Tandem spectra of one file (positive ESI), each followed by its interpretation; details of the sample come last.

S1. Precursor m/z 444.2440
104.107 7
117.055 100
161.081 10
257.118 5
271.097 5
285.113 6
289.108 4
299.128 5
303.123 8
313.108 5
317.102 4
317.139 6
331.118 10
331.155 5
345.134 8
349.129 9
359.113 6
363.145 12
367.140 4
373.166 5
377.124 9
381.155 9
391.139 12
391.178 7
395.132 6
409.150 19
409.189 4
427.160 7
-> Main product ions: 161.081 C7H13O4+, 117.055 C5H9O3+. Tentatively COC(=O)COCCOCCOCCOCCOCCOCCOCC(=O)OC or a related isomer (C18H34O11, [M+NH4]+). Class: Carboxylic acids and derivatives. (p = 0.52). RT = 309 s.
Ranked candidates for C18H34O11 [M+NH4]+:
  COC(=O)COCCOCCOCCOCCOCCOCCOCC(=O)OC, p=0.34
  O=C(O)CCOCCOCCOCCOCCOCCOCCOCCC(=O)O, p=0.04
  none of these, p=0.62

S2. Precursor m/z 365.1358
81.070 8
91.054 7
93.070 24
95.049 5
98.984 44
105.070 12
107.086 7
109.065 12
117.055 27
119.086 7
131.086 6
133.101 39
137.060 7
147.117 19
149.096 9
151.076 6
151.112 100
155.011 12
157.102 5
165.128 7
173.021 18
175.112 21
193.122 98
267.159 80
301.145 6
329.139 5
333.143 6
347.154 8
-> Ranked ion formulas (unconfirmed): C15H26O8P+ (97% of fragment height). Precursor loses H3PO4 to 267.159. Low-mass fragments fit 151.112 C10H15O+, 147.117 C11H15+, 117.055 C5H9O3+, 105.070 C8H9+, 93.070 C7H9+. RT = 313 s

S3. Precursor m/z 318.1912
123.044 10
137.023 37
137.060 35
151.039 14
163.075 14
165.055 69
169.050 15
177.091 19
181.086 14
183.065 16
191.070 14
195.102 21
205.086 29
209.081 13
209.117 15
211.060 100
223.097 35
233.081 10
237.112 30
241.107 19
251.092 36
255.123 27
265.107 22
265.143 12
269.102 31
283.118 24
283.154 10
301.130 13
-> Ion C15H28NO6+, likely [M+NH4]+ of C15H24O6; structure open. This scan alone may not settle the call. (p = 0.78). RT = 316 s

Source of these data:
Source given for the study: Ocean Environmental Samples
Mass spectrometer: Q Exactive
This injection: setting: ocean, CCE P2107 cruise; method: Q Exactive
Data set: 220420 CCEP2107JA EnvMetabOrbi
